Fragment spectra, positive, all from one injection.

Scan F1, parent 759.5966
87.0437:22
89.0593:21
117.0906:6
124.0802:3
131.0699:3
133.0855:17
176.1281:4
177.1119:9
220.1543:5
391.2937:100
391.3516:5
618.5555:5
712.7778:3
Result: Small ions: 89.0593 C4H9O2+, 87.0437 C4H7O2+. Often a marker: 89.0593 (polyethylene glycol unit); isomers are possible. RT 626 s.

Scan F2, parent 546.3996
85.1010:11 <C6H13+>
87.0438:12 <C4H7O2+>
89.0595:100
93.0696:4
121.0645:38 <C8H9O+>
131.0701:3
133.0857:63
135.0802:3
147.0802:14 <C10H11O+>
149.0958:5 <C10H13O+>
163.1115:4 <C11H15O+>
165.0907:27 <C10H13O2+>
177.1120:13
191.1064:4 <C12H15O2+>
209.1170:11 <C12H17O3+>
247.2055:36 <C17H27O+>
273.2210:3
291.2318:47 <C19H31O2+>
315.1801:4 <C16H27O6+>
335.2577:8
403.2324:21 <C20H35O8+>
529.3709:13 <C29H53O8+ (NH3 lost)>
546.3979:3 <precursor>
Result: [M+NH4]+ of C29H52O8; a weak lead is CCCCCCCCCc1ccc(OCCOCCOCCOCCOCCOCCOCCO)cc1 or something close to it. Likely class: Benzene and substituted derivatives. RT 638 s.
Structure candidates for C29H52O8 [M+NH4]+, most likely first: CCCCCCCCCc1ccc(OCCOCCOCCOCCOCCOCCOCCO)cc1 (22%); CCCCCCC(C)(C)c1ccc(OCCOCCOCCOCCOCCOCCOCCO)cc1 (18%); something else (60%)

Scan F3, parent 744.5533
83.0866:6
87.0452:7
89.0609:22
93.0711:3
95.0868:13
97.1025:5
102.0689:5
109.1027:7
121.1029:7
133.0879:17
135.1187:5
149.1348:4
177.1150:9
199.1284:3
221.1421:4
294.2844:5
603.4326:3
603.5460:100 <C36H76O4P+>
Result: Probably PE 36:2, C41H78NO8P, as [M+H]+. RT 645 s.

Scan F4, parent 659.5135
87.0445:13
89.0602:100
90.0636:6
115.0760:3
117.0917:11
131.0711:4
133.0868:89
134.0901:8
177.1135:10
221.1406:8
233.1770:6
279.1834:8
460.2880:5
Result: Ion formula probably C33H72NO11+. Likely class: Organooxygen compounds. The selected precursor is its M+1 isotope peak. RT 653 s.

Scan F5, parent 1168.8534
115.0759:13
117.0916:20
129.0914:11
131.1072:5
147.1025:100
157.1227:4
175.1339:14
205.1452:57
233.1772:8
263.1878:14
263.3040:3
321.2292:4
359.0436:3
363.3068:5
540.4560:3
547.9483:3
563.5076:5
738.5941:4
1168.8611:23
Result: Small ions: 131.1072 C7H15O2+, 129.0914 C7H13O2+, 117.0916 C6H13O2+, 115.0759 C6H11O2+. RT 655 s.

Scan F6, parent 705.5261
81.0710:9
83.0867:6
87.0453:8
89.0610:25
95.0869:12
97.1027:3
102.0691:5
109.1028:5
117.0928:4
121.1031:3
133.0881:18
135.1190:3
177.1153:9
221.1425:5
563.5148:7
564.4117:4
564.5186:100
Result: Ion formula probably C38H75NO8P+. The selected precursor is its M+1 isotope peak. RT 656 s.

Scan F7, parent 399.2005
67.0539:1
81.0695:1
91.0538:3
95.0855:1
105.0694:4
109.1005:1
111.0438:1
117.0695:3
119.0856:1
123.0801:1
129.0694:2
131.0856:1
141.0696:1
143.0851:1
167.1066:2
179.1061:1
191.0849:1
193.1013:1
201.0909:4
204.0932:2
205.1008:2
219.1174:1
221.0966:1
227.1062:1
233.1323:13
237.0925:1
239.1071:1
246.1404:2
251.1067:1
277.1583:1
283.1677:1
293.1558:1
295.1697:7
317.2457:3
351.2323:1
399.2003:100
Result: Ion formula probably C18H32NaO8+. Another ion of the same compound would help confirm this. RT 656 s.

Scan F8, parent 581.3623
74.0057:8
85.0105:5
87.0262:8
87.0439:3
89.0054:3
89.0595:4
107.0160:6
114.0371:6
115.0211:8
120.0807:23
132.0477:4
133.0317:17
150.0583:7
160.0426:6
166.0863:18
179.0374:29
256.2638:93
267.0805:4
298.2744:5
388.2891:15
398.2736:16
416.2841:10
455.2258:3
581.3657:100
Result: Small ions: 120.0807 C8H10N+. Often a marker: 120.0807 (phenylalanine immonium); isomers are possible. Tentative formulas, best first: C31H53N2O6S+, score 0.12. RT 659 s.

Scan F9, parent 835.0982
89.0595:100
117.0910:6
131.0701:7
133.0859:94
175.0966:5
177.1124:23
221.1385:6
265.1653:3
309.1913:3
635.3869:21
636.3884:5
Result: Small ions: 131.0701 C6H11O3+, 117.0910 C6H13O2+, 89.0595 C4H9O2+. Often a marker: 89.0595 (polyethylene glycol unit); isomers are possible. RT 660 s.

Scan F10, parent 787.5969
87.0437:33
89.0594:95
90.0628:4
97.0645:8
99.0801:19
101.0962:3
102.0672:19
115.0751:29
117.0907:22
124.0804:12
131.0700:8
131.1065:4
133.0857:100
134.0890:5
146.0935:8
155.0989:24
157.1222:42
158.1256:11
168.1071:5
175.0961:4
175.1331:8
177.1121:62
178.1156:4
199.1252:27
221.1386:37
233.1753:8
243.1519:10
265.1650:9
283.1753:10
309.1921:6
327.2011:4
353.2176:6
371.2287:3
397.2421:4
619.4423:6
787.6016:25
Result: Small ions: 157.1222 C9H17O2+, 89.0594 C4H9O2+, 87.0437 C4H7O2+. Often a marker: 89.0594 (polyethylene glycol unit); isomers are possible. RT 674 s.

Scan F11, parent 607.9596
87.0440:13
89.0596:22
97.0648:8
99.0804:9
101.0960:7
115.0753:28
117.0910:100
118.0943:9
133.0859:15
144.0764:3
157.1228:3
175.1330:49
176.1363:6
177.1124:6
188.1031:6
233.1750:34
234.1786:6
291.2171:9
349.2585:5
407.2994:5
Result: Small ions: 117.0910 C6H13O2+, 115.0753 C6H11O2+, 101.0960 C6H13O+, 99.0804 C6H11O+, 97.0648 C6H9O+, 89.0596 C4H9O2+, 87.0440 C4H7O2+. Often a marker: 89.0596 (polyethylene glycol unit); isomers are possible. RT 677 s.

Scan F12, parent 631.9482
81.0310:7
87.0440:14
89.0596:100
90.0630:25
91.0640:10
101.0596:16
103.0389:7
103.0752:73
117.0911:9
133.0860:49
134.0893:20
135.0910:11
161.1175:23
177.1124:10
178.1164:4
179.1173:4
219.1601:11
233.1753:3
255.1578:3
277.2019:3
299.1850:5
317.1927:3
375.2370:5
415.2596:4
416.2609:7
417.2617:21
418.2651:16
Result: Small ions: 161.1175 C8H17O3+, 135.0910 C8H11N2+, 117.0911 C6H13O2+, 103.0752 C5H11O2+, 103.0389 C4H7O3+, 101.0596 C5H9O2+, 89.0596 C4H9O2+, 87.0440 C4H7O2+. Often a marker: 89.0596 (polyethylene glycol unit); isomers are possible. RT 679 s.

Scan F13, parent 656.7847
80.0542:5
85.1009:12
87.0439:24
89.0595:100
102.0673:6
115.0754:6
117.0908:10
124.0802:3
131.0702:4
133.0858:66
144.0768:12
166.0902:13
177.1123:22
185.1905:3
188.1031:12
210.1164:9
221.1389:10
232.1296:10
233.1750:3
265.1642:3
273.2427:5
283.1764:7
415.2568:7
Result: Small ions: 144.0768 C5H10N3O2+, 115.0754 C6H11O2+, 89.0595 C4H9O2+, 87.0439 C4H7O2+, 85.1009 C6H13+. Often a marker: 89.0595 (polyethylene glycol unit); isomers are possible. RT 685 s.

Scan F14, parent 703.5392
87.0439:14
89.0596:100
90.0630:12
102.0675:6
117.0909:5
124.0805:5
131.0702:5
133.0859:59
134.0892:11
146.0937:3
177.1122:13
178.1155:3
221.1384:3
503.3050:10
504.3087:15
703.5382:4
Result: Small ions: 117.0909 C6H13O2+, 89.0596 C4H9O2+, 87.0439 C4H7O2+. Often a marker: 89.0596 (polyethylene glycol unit); isomers are possible. RT 706 s.

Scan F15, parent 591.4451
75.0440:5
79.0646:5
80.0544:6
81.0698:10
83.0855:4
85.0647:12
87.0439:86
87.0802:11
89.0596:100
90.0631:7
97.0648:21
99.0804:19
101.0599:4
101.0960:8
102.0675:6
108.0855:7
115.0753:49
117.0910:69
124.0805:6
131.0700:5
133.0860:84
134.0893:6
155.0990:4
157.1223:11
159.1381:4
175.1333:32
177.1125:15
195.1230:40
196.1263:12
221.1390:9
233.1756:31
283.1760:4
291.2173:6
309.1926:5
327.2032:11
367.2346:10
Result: Small ions: 157.1223 C9H17O2+, 117.0910 C6H13O2+, 115.0753 C6H11O2+, 101.0960 C6H13O+, 99.0804 C6H11O+, 97.0648 C6H9O+, 89.0596 C4H9O2+, 87.0439 C4H7O2+, 85.0647 C5H9O+, 81.0698 C6H9+, 75.0440 C3H7O2+. Often a marker: 89.0596 (polyethylene glycol unit); isomers are possible. Tentative formulas, best first: C32H63O9+, score 0.26. RT 715 s.

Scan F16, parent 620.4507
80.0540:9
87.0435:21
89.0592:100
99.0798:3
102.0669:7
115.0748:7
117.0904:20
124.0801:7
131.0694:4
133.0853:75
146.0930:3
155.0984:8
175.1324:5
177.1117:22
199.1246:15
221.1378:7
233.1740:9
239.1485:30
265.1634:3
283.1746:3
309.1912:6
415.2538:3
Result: Small ions: 89.0592 C4H9O2+, 87.0435 C4H7O2+. Often a marker: 89.0592 (polyethylene glycol unit); isomers are possible. RT 715 s.

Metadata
Source: Burkholderia
MS platform: Orbitrap ID-X
Method: Orbitrap ID-X LC-MS/MS
Medium: M20
Extract: XAD resin
Study: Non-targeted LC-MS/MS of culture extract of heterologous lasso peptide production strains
